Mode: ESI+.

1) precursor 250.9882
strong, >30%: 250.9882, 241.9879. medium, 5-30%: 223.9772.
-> Likely inorganic or metal-containing ion. This scan alone may not settle the call. (p = 0.78). It comes off at 78.3 min.

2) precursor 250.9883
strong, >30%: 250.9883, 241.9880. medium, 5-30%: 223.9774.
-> Likely inorganic or metal-containing ion. This scan alone may not settle the call. (p = 0.78). It comes off at 79.3 min.

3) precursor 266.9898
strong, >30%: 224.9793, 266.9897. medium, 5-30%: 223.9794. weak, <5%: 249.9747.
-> Likely inorganic or metal-containing ion. (p = 0.80). It comes off at 79.2 min.

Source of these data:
Species: Homo sapiens
Acquired on: LTQ Orbitrap Velos
Method: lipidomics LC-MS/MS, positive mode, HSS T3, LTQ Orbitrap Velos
Time: 24 h
Material: primary lung fibroblasts
Treatment: mock infection (no virus)
Project: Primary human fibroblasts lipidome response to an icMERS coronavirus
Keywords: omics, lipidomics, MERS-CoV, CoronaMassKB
